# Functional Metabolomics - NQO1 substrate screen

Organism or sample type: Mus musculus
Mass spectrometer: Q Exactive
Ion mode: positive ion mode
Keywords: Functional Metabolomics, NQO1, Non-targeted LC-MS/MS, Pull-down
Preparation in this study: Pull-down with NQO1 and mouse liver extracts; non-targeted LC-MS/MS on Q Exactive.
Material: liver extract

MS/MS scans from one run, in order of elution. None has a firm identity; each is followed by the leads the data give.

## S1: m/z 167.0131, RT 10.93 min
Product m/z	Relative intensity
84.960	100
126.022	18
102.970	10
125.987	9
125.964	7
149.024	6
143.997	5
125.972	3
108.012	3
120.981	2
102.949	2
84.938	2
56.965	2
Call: Likely inorganic or metal-containing ion.

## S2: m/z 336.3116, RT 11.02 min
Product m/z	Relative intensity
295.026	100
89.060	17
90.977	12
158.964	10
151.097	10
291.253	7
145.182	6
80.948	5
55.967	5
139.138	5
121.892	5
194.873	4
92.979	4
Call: The ion is C18H42NO4+. This scan alone may not settle the call. Some main peaks are unassigned, so the spectrum may be mixed.

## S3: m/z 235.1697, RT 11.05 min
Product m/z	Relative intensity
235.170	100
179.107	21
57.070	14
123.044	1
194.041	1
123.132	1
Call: Likely 3,5-Ditert-butyl-4-hydroxybenzaldehyde, CC(C)(C)c1cc(C=O)cc(C(C)(C)C)c1O (C15H22O2, [M+H]+).
Fragment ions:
- 57.070 C4H9+ (*C(C)(C)C)
- 123.044 C7H7O2+
- 179.107 C11H15O2+ (*c1cc(C=O)cc(C(C)(C)C)c1O)
- 235.170 C15H23O2+ precursor
Chance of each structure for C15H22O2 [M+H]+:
- 3,5-Ditert-butyl-4-hydroxybenzaldehyde, CC(C)(C)c1cc(C=O)cc(C(C)(C)C)c1O 0.88
- 3,5-Di-tert-butylsalicylaldehyde, CC(C)(C)c1cc(C=O)c(O)c(C(C)(C)C)c1 0.06
- other 0.06

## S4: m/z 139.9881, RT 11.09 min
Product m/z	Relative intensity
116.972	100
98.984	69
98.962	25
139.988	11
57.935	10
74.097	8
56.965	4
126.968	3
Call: Likely inorganic or metal-containing ion.

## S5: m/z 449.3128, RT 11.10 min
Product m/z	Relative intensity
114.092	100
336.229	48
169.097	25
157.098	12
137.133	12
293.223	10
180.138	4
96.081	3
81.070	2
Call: Tentatively CC1(C)CC(NC(=O)N2CCCCCC2=O)CC(C)(CNC(=O)N2CCCCCC2=O)C1 (C24H40N4O4, [M+H]+). Class: Azepanes.
Fragment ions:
- 114.092 C6H12NO+
- 137.133 C10H17+
- 157.098 C7H13N2O2+
- 169.097 C8H13N2O2+
- 293.223 C17H29N2O2+
- 336.229 C18H30N3O3+
Chance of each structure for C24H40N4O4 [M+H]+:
- CC1(C)CC(NC(=O)N2CCCCCC2=O)CC(C)(CNC(=O)N2CCCCCC2=O)C1 0.61
- other 0.39

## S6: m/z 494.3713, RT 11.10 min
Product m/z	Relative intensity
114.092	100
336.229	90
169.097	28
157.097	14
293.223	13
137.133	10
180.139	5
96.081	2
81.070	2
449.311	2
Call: No confident formula. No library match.

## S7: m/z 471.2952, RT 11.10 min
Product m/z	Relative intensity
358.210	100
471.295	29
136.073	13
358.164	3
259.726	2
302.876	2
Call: Ion formula probably C24H40N4NaO4+.
Fragment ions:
- 136.073 C6H11NNaO+
- 358.210 C18H29N3NaO3+
- 471.295 C24H40N4NaO4+ precursor
Chance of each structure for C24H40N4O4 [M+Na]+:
- CC1(C)CC(NC(=O)N2CCCCCC2=O)CC(C)(CNC(=O)N2CCCCCC2=O)C1 0.22
- CC1(CNC(=O)N2CCCCCC2=O)CCC(C)(C)C(NC(=O)N2CCCCCC2=O)C1 0.08
- other 0.70

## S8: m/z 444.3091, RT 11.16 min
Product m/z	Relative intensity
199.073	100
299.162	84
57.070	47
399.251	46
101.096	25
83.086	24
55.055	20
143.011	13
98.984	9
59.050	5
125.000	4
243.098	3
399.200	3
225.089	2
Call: Likely formula C20H43O7P ([M+NH4]+, ion C20H47NO7P+).
Fragment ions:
- 55.055 C4H7+
- 57.070 C4H9+
- 59.050 C3H7O+
- 83.086 C6H11+
- 98.984 H4O4P+
- 101.096 C6H13O+
- 143.011 C2H8O5P+
- 199.073 C6H16O5P+
- 299.162 C12H28O6P+
- 399.251 C18H40O7P+
